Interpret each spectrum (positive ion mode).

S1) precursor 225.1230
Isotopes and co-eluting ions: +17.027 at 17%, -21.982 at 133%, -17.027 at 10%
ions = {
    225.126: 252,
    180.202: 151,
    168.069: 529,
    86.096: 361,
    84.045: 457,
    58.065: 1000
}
Composition C11H17N2O3+; not identified further. This scan alone may not settle the call. Estimated probability 0.97. It comes off at 891 s. CE 50.
Assigned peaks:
- 58.065 C3H8N+ loss of C8H9NO3
- 84.045 C4H6NO+ loss of C7H11NO2
- 86.096 C5H12N+ loss of C6H5NO3
- 225.126 C11H17N2O3+ (precursor)

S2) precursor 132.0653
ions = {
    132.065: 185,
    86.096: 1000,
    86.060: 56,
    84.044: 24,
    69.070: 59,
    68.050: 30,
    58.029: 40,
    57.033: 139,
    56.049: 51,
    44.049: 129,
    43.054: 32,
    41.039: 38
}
Composition C5H10NO3+; not identified further. Much of the strong signal is not assigned to this ion. The spectrum may be mixed. It comes off at 892 s. CE 50.

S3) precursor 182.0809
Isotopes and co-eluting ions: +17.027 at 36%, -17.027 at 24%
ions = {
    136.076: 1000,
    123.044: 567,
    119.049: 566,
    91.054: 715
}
Tentatively Tyrosine, NC(Cc1ccc(O)cc1)C(=O)O or a related isomer (C9H11NO3, [M+H]+). Class: Carboxylic acids and derivatives. Estimated probability 0.53. It comes off at 892 s. CE 50.
Assigned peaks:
- 91.054 C7H7+ loss of C2H5NO3
- 119.049 C8H7O+ loss of CH5NO2
- 123.044 C7H7O2+ loss of C2H5NO
- 136.076 C8H10NO+ loss of CH2O2
Structure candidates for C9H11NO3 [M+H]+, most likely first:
- Tyrosine, NC(Cc1ccc(O)cc1)C(=O)O 0.43
- o-Tyrosine, NC(Cc1ccccc1O)C(=O)O 0.04
- 3-Hydroxyphenylalanine, NC(Cc1cccc(O)c1)C(=O)O 0.04
- other 0.49

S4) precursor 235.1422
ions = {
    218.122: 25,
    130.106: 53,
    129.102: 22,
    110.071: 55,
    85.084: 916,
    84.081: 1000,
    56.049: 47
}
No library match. No confident formula. Low-mass fragments fit 84.081 C5H10N+. Possible markers: 84.081 (lysine or pipecolate immonium). The spectrum may be mixed. It comes off at 892 s. CE 50.

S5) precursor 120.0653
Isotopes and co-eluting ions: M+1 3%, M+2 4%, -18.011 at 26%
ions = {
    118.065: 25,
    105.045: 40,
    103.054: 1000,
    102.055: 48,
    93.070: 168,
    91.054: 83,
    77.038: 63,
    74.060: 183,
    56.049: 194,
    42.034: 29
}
Composition C4H10NO3+; not identified further. It comes off at 893 s. CE 50.

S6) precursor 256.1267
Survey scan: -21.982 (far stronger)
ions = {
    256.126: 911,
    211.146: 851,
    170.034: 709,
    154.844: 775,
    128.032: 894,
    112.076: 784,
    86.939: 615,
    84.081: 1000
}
Composition C9H19N3NaO4+; not identified further. This ion alone may not settle the call. It comes off at 893 s. CE 50.

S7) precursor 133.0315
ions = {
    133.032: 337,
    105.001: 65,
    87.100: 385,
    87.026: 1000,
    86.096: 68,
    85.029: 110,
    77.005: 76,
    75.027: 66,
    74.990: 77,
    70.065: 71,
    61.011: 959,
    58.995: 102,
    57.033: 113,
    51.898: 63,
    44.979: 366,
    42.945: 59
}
C5H9O2S+; most likely C5H8O2S as [M+H]+. No structure assigned. Estimated probability 0.72. The spectrum may be mixed. It comes off at 894 s. CE 50.
Assigned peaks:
- 44.979 CHS+ loss of C4H8O2
- 57.033 C3H5O+ loss of C2H4OS
- 58.995 C2H3S+ loss of C3H6O2
- 61.011 C2H5S+ loss of C3H4O2
- 74.990 C2H3OS+ loss of C3H6O
- 75.027 C3H7S+ loss of C2H2O2
- 77.005 C2H5OS+ loss of C3H4O
- 85.029 C4H5O2+ loss of CH4S
- 87.026 C4H7S+ loss of CH2O2
- 105.001 C3H5O2S+ loss of C2H4
- 133.032 C5H9O2S+ (precursor)
Structure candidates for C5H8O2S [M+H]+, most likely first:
- 3-methylsulfanyloxolan-2-one, CSC1CCOC1=O 0.19
- other 0.81

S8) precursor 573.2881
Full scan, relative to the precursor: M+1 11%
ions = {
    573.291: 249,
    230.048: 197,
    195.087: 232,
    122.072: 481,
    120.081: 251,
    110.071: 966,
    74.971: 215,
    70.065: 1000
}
Best ion formula, uncertain: C25H37N10O6+. Class: Polypeptides. Estimated probability 0.89. It comes off at 894 s. CE 50.
Assigned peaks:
- 70.065 C4H8N+
- 110.071 C5H8N3+
- 120.081 C8H10N+
- 122.072 C6H8N3+
- 573.291 C25H37N10O6+ (precursor)

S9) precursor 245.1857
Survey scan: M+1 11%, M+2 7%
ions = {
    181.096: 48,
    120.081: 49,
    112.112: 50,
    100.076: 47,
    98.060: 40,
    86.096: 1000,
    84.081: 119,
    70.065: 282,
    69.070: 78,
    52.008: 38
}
Tentatively H-Leu-Ile-OH, CCC(C)C(NC(=O)C(N)CC(C)C)C(=O)O or a related isomer (C12H24N2O3, [M+H]+). Class: Carboxylic acids and derivatives. Estimated probability 0.57. It comes off at 895 s. CE 50.
Assigned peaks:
- 69.070 C5H9+ loss of C7H16N2O3
- 70.065 C4H8N+ loss of C8H17NO3
- 84.081 C5H10N+ loss of C7H15NO3
- 86.096 C5H12N+ loss of C7H13NO3
- 100.076 C5H10NO+ loss of C7H15NO2
- 112.112 C7H14N+ loss of C5H11NO3
- 120.081 C8H10N+ loss of C4H15NO3

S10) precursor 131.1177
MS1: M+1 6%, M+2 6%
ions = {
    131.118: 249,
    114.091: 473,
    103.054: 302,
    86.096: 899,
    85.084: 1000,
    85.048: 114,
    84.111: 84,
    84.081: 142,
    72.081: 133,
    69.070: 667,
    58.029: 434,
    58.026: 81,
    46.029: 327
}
C6H15N2O+; most likely C6H14N2O as [M+H]+. No structure assigned. Class: Carboxylic acids and derivatives. Estimated probability 0.95. It comes off at 895 s. CE 50.
Assigned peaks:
- 46.029 CH4NO+ loss of C5H11N
- 58.029 C2H4NO+ loss of C4H11N
- 69.070 C5H9+ loss of CH6N2O
- 72.081 C4H10N+ loss of C2H5NO
- 84.081 C5H10N+ loss of CH5NO
- 86.096 C5H12N+ loss of CH3NO
- 114.091 C6H12NO+ loss of NH3
- 131.118 C6H15N2O+ (precursor)
Structure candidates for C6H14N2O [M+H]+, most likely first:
- N-(5-aminopentyl)formamide, NCCCCCNC=O 0.45
- other 0.55

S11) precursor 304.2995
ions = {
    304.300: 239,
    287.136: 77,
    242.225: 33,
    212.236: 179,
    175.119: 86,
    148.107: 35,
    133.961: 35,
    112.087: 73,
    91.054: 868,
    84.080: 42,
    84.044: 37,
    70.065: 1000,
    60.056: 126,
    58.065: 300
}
Tentatively Benzododecinium, CCCCCCCCCCCC[N+](C)(C)Cc1ccccc1 or a related isomer (C21H38N, [M]+). This spectrum alone may not be enough to confirm it. Estimated probability 0.50. The spectrum may be mixed. It comes off at 895 s. CE 50.
Assigned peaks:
- 58.065 C3H8N+
- 70.065 C4H8N+
- 84.080 C5H10N+
- 91.054 C7H7+
- 212.236 C14H30N+ loss of C7H8
- 304.300 C21H38N+ (precursor)
Structure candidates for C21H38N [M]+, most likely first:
- Benzododecinium, CCCCCCCCCCCC[N+](C)(C)Cc1ccccc1 0.50
- other 0.50

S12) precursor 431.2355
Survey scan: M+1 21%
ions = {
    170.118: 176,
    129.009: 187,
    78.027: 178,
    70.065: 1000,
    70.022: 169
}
C16H31N8O6+; most likely C16H30N8O6 as [M+H]+. No structure assigned. Class: Polypeptides. This scan alone may not settle the call. Estimated probability 0.92. It comes off at 895 s. CE 50.
Assigned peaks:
- 70.065 C4H8N+
- 170.118 C9H16NO2+

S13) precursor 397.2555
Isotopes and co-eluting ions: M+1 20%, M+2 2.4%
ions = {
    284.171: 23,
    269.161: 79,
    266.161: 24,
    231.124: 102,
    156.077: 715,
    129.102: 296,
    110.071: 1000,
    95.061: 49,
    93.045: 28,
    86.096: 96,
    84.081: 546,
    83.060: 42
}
Tentatively CC(C)CC(NC(=O)C(Cc1cnc[nH]1)NC(=O)C(N)CCCCN)C(=O)O or a related isomer (C18H32N6O4, [M+H]+). Class: Polypeptides. Estimated probability 0.53. It comes off at 896 s. CE 50.
Assigned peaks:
- 83.060 C4H7N2+
- 84.081 C5H10N+
- 86.096 C5H12N+
- 95.061 C5H7N2+
- 110.071 C5H8N3+
- 129.102 C6H13N2O+
- 156.077 C6H10N3O2+
- 269.161 C12H21N4O3+ loss of C6H12N2O

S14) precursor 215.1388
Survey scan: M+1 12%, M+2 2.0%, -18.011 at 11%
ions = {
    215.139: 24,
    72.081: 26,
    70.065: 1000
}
Likely H-Pro-Val-OH, CC(C)C(NC(=O)C1CCCN1)C(=O)O or a close isomer (C10H18N2O3, [M+H]+). Class: Carboxylic acids and derivatives. Estimated probability 0.78. It comes off at 896 s. CE 50.
Assigned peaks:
- 70.065 C4H8N+ loss of C6H11NO3
- 215.139 C10H19N2O3+ (precursor)
Structure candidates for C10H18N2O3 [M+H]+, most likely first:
- H-Pro-Val-OH, CC(C)C(NC(=O)C1CCCN1)C(=O)O 0.78
- other 0.22

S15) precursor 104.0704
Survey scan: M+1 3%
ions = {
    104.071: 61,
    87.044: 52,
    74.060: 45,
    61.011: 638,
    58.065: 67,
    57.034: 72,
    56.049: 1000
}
C4H10NO2+; most likely C4H9NO2 as [M+H]+. No structure assigned. Estimated probability 0.86. It comes off at 896 s. CE 50.
Assigned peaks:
- 56.049 C3H6N+ loss of CH4O2
- 57.034 C3H5O+ loss of CH5NO
- 58.065 C3H8N+ loss of CH2O2
- 74.060 C3H8NO+ loss of CH2O
- 87.044 C4H7O2+ loss of NH3
- 104.071 C4H10NO2+ (precursor)
Structure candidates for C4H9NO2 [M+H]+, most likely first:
- (3-aminooxetan-3-yl)methanol, NC1(CO)COC1 0.11
- other 0.89

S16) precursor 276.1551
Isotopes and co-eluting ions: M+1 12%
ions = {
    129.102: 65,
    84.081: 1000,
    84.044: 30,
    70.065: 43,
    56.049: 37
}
Tentatively lysylglutamic acid, NCCCCC(N)C(=O)NC(CCC(=O)O)C(=O)O or a related isomer (C11H21N3O5, [M+H]+). Class: Carboxylic acids and derivatives. Estimated probability 0.53. It comes off at 896 s. CE 50.
Assigned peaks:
- 70.065 C4H8N+
- 84.081 C5H10N+ loss of C6H12N2O5
- 129.102 C6H13N2O+ loss of C5H9NO4
Structure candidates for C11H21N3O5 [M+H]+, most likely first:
- lysylglutamic acid, NCCCCC(N)C(=O)NC(CCC(=O)O)C(=O)O 0.53
- gamma-Glutamyllysine, NCCCCC(NC(=O)CCC(N)C(=O)O)C(=O)O 0.03
- other 0.44

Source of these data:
Mass spectrometer: Thermo Orbitrap Exploris 240
Run type: pooled QC
Sample: material: Bacterial cells
Dataset: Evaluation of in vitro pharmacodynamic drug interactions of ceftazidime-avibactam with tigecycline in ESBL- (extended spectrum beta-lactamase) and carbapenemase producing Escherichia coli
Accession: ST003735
